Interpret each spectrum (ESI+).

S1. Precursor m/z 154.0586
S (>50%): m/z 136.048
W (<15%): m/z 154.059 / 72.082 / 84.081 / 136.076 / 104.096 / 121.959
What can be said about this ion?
Ion C4H9N3NaO2+, likely [M+Na]+ of C4H9N3O2; structure open. Likely class: Carboxylic acids and derivatives. Estimated probability 0.86. Retention time: 0.2 min.
Peaks:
  154.059 = C4H9N3NaO2+ (precursor)
  136.048 = C4H7N3NaO+ loss of H2O
Possible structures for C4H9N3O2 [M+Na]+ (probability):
  Creatine, CN(CC(=O)O)C(=N)N (0.30)
  2-carbamimidamidopropanoic acid, CC(NC(=N)N)C(=O)O (0.08)
  not listed (0.62)

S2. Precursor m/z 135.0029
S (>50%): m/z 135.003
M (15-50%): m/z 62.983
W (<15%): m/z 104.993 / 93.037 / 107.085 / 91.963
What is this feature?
Neutral losses: CH2O to 104.993. No confident formula. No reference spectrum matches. Retention time: 0.3 min.

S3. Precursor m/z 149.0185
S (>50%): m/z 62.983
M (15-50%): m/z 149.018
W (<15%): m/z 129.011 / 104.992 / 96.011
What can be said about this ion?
Likely inorganic or metal-containing ion. Estimated probability 0.65. Retention time: 0.2 min.

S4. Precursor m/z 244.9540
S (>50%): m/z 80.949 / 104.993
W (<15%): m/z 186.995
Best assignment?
Likely inorganic or metal-containing ion. Estimated probability 0.80. Retention time: 0.2 min.

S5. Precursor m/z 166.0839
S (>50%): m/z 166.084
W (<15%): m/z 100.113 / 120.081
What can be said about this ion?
Best ion formula, uncertain: C7H13NNaO2+. Another ion of the same compound would help confirm this. Retention time: 0.2 min.

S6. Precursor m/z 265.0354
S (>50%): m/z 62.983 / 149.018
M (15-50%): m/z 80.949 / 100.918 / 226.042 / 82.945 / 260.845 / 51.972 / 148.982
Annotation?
Likely inorganic or metal-containing ion. Estimated probability 0.80. The spectrum may be mixed. Retention time: 0.3 min.

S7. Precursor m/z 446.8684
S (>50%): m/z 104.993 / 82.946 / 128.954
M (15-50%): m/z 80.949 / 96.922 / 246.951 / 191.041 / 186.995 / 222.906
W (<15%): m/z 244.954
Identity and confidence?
Likely inorganic or metal-containing ion. Estimated probability 0.80. Retention time: 0.2 min.

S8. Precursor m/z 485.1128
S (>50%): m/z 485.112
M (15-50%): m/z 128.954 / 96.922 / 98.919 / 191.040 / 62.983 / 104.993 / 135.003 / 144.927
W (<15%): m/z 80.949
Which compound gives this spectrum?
Best ion formula, uncertain: C23H21F3N2NaO3S+. Another ion of the same compound would help confirm this. Much of the strong signal is not assigned to this ion. Retention time: 0.2 min.

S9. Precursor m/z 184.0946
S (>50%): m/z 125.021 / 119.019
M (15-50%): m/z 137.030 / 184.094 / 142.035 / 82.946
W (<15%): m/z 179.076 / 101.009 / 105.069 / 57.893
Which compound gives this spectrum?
Likely Carnitine, C[N+](C)(C)CC(O)CC(=O)O (C7H15NO3, [M+Na]+). Much of the strong signal is not assigned to this ion. Retention time: 0.2 min.

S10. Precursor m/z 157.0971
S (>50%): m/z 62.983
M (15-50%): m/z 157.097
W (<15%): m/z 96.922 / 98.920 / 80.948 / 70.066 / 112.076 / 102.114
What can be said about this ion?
Likely inorganic or metal-containing ion. Estimated probability 0.80. The spectrum may be mixed. Retention time: 0.2 min.

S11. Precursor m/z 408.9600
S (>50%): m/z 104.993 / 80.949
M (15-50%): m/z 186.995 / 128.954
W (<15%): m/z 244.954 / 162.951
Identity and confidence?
Reads as salt cluster ion (C8H12O8ClNa6+). Estimated probability 0.95. Retention time: 0.2 min.

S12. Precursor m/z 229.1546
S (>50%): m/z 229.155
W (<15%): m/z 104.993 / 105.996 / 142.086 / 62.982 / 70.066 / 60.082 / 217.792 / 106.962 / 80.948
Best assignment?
The ion is C11H21N2O3+. This scan alone may not settle the call. Retention time: 0.2 min.

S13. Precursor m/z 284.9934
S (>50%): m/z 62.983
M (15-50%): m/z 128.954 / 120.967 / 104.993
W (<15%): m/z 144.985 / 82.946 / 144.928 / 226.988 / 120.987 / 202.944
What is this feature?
Likely inorganic or metal-containing ion. Estimated probability 0.80. The spectrum may be mixed. Retention time: 0.2 min.

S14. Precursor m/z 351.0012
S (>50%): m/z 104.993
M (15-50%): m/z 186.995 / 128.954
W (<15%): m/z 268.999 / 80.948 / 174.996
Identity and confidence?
Reads as salt cluster ion (C8H12O8Na5+). Estimated probability 0.79. Retention time: 0.2 min.

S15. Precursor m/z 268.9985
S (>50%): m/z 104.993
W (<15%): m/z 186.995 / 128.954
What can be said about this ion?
Reads as salt cluster ion (C6H9O6Na4+). Estimated probability 0.97. Retention time: 0.3 min.

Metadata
Organism: Homo sapiens
Instrument: Thermo Scientific Q Exactive Orbitrap
Method: lipidomics positive mode
Treatment: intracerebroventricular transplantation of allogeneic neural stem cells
Time: run-in end (before transplantation)
Clinical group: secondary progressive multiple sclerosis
Material: cerebrospinal fluid
Sample metadata: time group: REND
Title: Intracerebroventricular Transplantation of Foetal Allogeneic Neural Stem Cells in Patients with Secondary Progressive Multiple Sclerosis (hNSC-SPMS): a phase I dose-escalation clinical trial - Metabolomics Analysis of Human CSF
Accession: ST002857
